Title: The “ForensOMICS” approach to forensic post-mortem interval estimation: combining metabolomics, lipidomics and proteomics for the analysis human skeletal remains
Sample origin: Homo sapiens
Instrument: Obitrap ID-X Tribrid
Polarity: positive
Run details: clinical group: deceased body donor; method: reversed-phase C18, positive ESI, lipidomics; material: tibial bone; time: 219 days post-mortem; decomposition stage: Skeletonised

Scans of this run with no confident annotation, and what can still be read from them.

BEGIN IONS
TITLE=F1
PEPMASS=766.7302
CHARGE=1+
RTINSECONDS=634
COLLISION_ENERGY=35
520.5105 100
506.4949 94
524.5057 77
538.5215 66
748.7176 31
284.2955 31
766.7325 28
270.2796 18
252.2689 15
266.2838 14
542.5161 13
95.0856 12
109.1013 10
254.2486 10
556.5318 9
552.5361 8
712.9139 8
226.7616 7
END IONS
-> C48H96NO5+; most likely C48H95NO5 as [M+H]+. No structure assigned.
Chance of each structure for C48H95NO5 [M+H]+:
  30% CCCCCCCCCCCCCCC(=O)OC(CCCCCCCCCCCCC)CC(=O)NC(CO)C(O)CCCCCCCCCCCCCC
  5% CCCCCCCCCCCCCCC(=O)OCCCCCCCCCCCCCCCC(=O)NC(CO)C(O)CCCCCCCCCCCCCC
  65% none of these
Annotated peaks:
  95.0856 C7H11+
  109.1013 C8H13+
  252.2689 C17H34N+
  254.2486 C16H32NO+
  266.2838 C18H36N+
  270.2796 C17H36NO+
  284.2955 C18H38NO+
  506.4949 C33H64NO2+
  520.5105 C34H66NO2+
  524.5057 C33H66NO3+
  538.5215 C34H68NO3+
  542.5161 C33H68NO4+
  552.5361 C35H70NO3+
  556.5318 C34H70NO4+
  748.7176 C48H94NO4+ (loss of H2O)
  766.7325 C48H96NO5+ precursor

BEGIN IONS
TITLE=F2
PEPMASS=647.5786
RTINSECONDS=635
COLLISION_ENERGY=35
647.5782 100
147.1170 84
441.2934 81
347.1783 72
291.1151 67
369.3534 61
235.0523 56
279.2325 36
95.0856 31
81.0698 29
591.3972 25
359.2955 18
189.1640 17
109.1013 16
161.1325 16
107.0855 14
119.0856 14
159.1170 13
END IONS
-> Likely the lipid CE 18:3 (C45H74O2, [M+H]+). This scan alone may not settle the call. The spectrum may be mixed.
Annotated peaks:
  81.0698 C6H9+
  95.0856 C7H11+
  107.0855 C8H11+
  109.1013 C8H13+
  119.0856 C9H11+
  147.1170 C11H15+
  159.1170 C12H15+
  161.1325 C12H17+
  189.1640 C14H21+
  279.2325 C18H31O2+
  359.2955 C24H39O2+
  369.3534 C27H45+
  647.5782 C45H75O2+ precursor

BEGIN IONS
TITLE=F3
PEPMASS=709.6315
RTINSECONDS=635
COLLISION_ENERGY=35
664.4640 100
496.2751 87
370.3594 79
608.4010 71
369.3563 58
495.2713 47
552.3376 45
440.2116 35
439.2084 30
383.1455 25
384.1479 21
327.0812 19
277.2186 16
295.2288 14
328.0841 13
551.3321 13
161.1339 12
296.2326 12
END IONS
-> Best ion formula, uncertain: C47H82NO3+. The selected precursor is its M+1 isotope peak.

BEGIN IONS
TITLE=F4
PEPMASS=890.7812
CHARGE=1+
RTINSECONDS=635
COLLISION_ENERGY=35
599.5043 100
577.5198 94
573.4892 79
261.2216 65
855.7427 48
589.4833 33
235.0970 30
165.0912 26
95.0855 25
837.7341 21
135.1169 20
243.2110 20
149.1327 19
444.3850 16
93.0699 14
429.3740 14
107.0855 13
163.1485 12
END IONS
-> Ion formula C55H104NO7+; adduct and structure open. Likely class: Glycerolipids. This scan alone may not settle the call.
Annotated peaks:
  93.0699 C7H9+
  95.0855 C7H11+
  107.0855 C8H11+
  135.1169 C10H15+
  149.1327 C11H17+
  163.1485 C12H19+
  165.0912 C10H13O2+
  235.0970 C13H15O4+
  243.2110 C18H27+
  261.2216 C18H29O+
  429.3740 C29H49O2+
  444.3850 C29H50NO2+
  573.4892 C37H65O4+
  577.5198 C37H69O4+
  589.4833 C37H65O5+
  837.7341 C55H97O5+ (loss of 2 H2O + NH3)
  855.7427 C55H99O6+ (loss of H2O + NH3)

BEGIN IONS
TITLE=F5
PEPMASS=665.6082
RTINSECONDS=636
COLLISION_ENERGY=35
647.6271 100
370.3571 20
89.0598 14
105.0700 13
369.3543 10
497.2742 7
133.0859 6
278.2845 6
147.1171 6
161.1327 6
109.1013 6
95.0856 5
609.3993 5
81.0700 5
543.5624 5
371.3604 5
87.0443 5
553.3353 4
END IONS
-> Best ion formula, uncertain: C45H78NO2+. The selected precursor is its M+1 isotope peak.

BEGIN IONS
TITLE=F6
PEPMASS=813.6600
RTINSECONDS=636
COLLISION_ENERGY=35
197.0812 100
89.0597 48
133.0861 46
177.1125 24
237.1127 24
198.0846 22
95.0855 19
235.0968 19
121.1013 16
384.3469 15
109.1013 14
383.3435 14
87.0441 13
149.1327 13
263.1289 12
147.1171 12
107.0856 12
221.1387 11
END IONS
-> Low-mass fragments fit 149.1327 C11H17+, 147.1171 C11H15+, 121.1013 C9H13+, 109.1013 C8H13+, 107.0856 C8H11+, 95.0855 C7H11+, 89.0597 C4H9O2+, 87.0441 C4H7O2+. No confident formula. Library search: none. The spectrum may be mixed.

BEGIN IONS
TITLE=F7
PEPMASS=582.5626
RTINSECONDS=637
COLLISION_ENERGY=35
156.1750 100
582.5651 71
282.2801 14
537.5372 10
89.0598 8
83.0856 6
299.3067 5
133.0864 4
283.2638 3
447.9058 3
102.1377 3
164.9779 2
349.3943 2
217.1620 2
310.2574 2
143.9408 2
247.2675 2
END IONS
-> Tentative formulas, best first: C40H72NO+, score 0.64. If C40H72NO+: fragment formulas: 282.2801 C18H36NO+, 156.1750 C10H22N+, 83.0856 C6H11+. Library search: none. The spectrum may be mixed.

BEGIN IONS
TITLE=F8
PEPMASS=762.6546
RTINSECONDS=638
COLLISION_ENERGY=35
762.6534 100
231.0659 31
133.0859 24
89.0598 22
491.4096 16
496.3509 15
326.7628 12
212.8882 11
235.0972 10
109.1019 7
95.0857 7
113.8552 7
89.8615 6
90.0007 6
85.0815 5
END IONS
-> Low-mass fragments fit 95.0857 C7H11+, 89.0598 C4H9O2+. No confident formula. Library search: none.

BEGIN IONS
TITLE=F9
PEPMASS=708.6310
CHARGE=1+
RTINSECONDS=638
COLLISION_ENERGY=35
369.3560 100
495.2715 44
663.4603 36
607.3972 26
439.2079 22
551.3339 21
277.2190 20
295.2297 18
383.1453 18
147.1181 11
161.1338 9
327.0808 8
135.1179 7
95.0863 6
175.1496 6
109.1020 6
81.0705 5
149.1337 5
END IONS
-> C47H82NO3+; most likely C47H78O3 as [M+NH4]+. No structure assigned. Some main peaks are unassigned, so the spectrum may be mixed.

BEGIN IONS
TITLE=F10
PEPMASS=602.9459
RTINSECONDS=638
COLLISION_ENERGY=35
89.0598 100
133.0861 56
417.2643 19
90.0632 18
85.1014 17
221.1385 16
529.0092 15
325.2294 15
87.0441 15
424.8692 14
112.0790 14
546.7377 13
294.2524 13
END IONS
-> Low-mass fragments fit 89.0598 C4H9O2+, 87.0441 C4H7O2+, 85.1014 C6H13+. No confident formula. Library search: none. The spectrum may be mixed.

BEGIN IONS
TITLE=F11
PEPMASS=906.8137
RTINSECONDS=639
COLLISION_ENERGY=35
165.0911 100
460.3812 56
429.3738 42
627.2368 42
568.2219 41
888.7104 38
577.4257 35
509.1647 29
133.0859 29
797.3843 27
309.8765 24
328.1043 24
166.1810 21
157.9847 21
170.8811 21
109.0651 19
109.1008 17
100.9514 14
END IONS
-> Low-mass fragments fit 109.1008 C8H13+, 109.0651 C7H9O+. No confident formula. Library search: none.

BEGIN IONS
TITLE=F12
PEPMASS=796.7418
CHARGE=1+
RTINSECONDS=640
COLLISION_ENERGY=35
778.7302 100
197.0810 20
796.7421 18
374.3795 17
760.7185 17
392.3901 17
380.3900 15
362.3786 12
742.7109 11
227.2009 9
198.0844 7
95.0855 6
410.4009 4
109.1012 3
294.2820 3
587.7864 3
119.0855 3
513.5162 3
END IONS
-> A weak lead: Cer 49:1;O5, C49H97NO6, [M+H]+.
Annotated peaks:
  95.0855 C7H11+
  197.0810 C10H13O4+
  227.2009 C14H27O2+
  362.3786 C25H48N+
  374.3795 C26H48N+
  380.3900 C25H50NO+
  392.3901 C26H50NO+
  760.7185 C49H94NO4+ (loss of 2 H2O)
  778.7302 C49H96NO5+ (loss of H2O)
  796.7421 C49H98NO6+ precursor

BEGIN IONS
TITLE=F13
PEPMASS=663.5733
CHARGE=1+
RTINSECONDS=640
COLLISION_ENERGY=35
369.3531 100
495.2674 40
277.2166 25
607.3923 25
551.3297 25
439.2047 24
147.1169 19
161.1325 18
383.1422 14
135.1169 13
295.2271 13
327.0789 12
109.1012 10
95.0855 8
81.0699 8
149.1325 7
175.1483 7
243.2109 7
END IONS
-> C45H75O3+; most likely C45H74O3 as [M+H]+. No structure assigned. Likely class: Steroids and steroid derivatives.
Chance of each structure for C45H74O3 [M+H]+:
  10% CCCCCCCc1ccc(CCCCCCC(=O)OC2CCC3(C)C(=CCC4C3CCC3(C)C(C(C)CCCC(C)C)CCC43)C2)o1
  5% CCCCCc1ccc(CCCCCCCCC(=O)OC2CCC3(C)C(=CCC4C3CCC3(C)C(C(C)CCCC(C)C)CCC43)C2)o1
  4% CCCCCc1oc(CCCCCCC(=O)OC2CCC3(C)C(=CCC4C3CCC3(C)C(C(C)CCCC(C)C)CCC43)C2)c(C)c1C
  81% none of these
Annotated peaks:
  81.0699 C6H9+
  95.0855 C7H11+
  109.1012 C8H13+
  135.1169 C10H15+
  147.1169 C11H15+
  149.1325 C11H17+
  161.1325 C12H17+
  175.1483 C13H19+
  243.2109 C18H27+
  277.2166 C18H29O2+
  295.2271 C18H31O3+
  369.3531 C27H45+

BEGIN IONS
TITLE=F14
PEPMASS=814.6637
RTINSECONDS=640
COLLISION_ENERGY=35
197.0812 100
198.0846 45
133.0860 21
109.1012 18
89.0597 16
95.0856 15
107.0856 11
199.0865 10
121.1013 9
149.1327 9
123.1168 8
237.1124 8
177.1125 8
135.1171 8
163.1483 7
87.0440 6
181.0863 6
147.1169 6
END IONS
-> Low-mass fragments fit 163.1483 C12H19+, 149.1327 C11H17+, 147.1169 C11H15+, 135.1171 C10H15+, 123.1168 C9H15+, 121.1013 C9H13+, 109.1012 C8H13+, 107.0856 C8H11+, 95.0856 C7H11+, 89.0597 C4H9O2+, 87.0440 C4H7O2+. No confident formula. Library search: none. The spectrum may be mixed.

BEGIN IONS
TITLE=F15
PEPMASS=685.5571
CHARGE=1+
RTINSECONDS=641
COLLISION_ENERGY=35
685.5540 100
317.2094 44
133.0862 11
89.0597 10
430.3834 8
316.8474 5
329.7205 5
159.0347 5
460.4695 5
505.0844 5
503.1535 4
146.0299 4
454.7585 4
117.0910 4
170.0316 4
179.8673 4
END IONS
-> C45H74NaO3+; most likely C45H74O3 as [M+Na]+. No structure assigned. Likely class: Steroids and steroid derivatives. This scan alone may not settle the call.
Annotated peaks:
  117.0910 C6H13O2+
  317.2094 C18H30NaO3+
  685.5540 C45H74NaO3+ precursor

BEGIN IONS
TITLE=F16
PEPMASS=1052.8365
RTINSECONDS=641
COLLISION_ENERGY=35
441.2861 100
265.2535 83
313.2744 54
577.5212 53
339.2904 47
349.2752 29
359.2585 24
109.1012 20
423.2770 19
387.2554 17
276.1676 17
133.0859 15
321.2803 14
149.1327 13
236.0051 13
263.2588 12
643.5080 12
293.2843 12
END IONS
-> Low-mass fragments fit 149.1327 C11H17+, 109.1012 C8H13+. No confident formula. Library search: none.

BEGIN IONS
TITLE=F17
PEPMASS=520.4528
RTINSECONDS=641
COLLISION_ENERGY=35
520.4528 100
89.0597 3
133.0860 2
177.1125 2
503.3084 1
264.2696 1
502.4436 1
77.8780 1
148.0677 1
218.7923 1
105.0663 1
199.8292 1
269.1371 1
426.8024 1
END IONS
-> Low-mass fragments fit 105.0663 C3H9N2O2+, 89.0597 C4H9O2+. No confident formula. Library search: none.

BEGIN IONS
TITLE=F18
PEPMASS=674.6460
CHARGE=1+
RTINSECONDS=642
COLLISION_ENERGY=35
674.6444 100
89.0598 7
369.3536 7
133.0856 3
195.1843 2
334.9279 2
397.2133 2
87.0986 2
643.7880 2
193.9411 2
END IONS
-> Ion formula C42H85NNaO3+; adduct and structure open. This ion alone may not settle the call.

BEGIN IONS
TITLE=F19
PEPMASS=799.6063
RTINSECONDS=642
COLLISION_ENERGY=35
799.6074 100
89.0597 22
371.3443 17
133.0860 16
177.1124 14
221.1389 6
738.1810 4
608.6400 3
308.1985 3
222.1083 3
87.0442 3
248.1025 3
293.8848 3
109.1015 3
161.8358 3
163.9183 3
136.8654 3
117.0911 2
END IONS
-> Low-mass fragments fit 117.0911 C6H13O2+, 109.1015 C8H13+, 89.0597 C4H9O2+, 87.0442 C4H7O2+. No confident formula. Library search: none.

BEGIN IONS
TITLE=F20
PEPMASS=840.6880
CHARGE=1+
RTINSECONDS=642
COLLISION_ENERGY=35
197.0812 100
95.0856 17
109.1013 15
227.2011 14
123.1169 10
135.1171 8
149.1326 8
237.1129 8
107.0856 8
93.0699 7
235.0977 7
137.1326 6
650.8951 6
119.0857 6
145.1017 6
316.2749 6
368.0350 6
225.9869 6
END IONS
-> Low-mass fragments fit 149.1326 C11H17+, 145.1017 C11H13+, 137.1326 C10H17+, 135.1171 C10H15+, 123.1169 C9H15+, 119.0857 C9H11+, 109.1013 C8H13+, 107.0856 C8H11+, 95.0856 C7H11+, 93.0699 C7H9+. No confident formula. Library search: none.

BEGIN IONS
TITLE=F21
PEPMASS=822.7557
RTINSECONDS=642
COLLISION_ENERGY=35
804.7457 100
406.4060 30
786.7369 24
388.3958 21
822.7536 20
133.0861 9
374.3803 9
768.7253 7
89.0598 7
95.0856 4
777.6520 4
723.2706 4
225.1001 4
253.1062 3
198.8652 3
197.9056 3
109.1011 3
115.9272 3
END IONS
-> A weak lead: Cer 51:2;O5, C51H99NO6, [M+H]+.
Annotated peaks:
  95.0856 C7H11+
  406.4060 C27H52NO+
  768.7253 C51H94NO3+ (loss of 3 H2O)
  786.7369 C51H96NO4+ (loss of 2 H2O)
  804.7457 C51H98NO5+ (loss of H2O)
  822.7536 C51H100NO6+ precursor

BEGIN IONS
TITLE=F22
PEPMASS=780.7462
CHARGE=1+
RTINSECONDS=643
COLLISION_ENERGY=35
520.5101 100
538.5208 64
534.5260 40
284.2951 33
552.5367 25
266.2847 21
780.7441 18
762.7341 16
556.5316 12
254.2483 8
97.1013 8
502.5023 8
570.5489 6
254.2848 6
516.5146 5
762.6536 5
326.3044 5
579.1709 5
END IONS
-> Tentatively CCCCCCCCCCCCCCCC(O)C(CO)NC(=O)CC(CCCCCCCCCCCCC)OC(=O)CCCCCCCCCCCCCC or a related isomer (C49H97NO5, [M+H]+). Likely class: Fatty Acyls.
Chance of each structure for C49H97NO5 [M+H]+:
  63% CCCCCCCCCCCCCCCC(O)C(CO)NC(=O)CC(CCCCCCCCCCCCC)OC(=O)CCCCCCCCCCCCCC
  8% CCCCCCCCCCCCCCCC(O)C(CO)NC(=O)CCCCCCCCCCCCCCCOC(=O)CCCCCCCCCCCCCC
  29% none of these
Annotated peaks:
  97.1013 C7H13+
  254.2483 C16H32NO+
  254.2848 C17H36N+
  266.2847 C18H36N+
  284.2951 C18H38NO+
  520.5101 C34H66NO2+
  534.5260 C35H68NO2+
  538.5208 C34H68NO3+
  552.5367 C35H70NO3+
  556.5316 C34H70NO4+
  762.7341 C49H96NO4+ (loss of H2O)
  780.7441 C49H98NO5+ precursor

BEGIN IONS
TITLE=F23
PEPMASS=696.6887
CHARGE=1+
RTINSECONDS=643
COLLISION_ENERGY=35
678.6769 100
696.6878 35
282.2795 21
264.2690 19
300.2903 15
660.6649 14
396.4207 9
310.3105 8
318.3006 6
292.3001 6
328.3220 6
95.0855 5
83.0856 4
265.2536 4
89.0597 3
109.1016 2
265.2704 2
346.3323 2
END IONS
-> A weak lead: Cer 44:0;O3, C44H89NO4, [M+H]+.
Annotated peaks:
  95.0855 C7H11+
  264.2690 C18H34N+
  282.2795 C18H36NO+
  292.3001 C20H38N+
  300.2903 C18H38NO2+
  310.3105 C20H40NO+
  318.3006 C18H40NO3+
  328.3220 C20H42NO2+
  396.4207 C26H54NO+
  660.6649 C44H86NO2+ (loss of 2 H2O)
  678.6769 C44H88NO3+ (loss of H2O)
  696.6878 C44H90NO4+ precursor

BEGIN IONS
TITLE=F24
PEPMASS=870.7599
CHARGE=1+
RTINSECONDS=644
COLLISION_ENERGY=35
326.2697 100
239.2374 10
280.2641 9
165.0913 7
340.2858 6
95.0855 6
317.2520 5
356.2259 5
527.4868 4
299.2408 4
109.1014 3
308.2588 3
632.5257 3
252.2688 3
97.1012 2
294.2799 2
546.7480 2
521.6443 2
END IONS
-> Low-mass fragments fit 165.0913 C10H13O2+, 95.0855 C7H11+. No confident formula. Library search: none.

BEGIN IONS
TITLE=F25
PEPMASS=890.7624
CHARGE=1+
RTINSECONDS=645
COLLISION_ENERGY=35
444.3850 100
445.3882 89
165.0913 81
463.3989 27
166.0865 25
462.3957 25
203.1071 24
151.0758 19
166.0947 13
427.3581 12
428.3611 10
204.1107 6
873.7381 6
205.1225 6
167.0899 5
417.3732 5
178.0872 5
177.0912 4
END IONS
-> Best ion formula, uncertain: C58H100NO5+. This ion alone may not settle the call.
Annotated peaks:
  151.0758 C9H11O2+
  165.0913 C10H13O2+
  166.0865 C9H12NO2+
  177.0912 C11H13O2+
  178.0872 C10H12NO2+
  203.1071 C13H15O2+
  205.1225 C13H17O2+
  417.3732 C28H49O2+
  427.3581 C29H47O2+
  444.3850 C29H50NO2+
  445.3882 C26H53O5+
  462.3957 C29H52NO3+
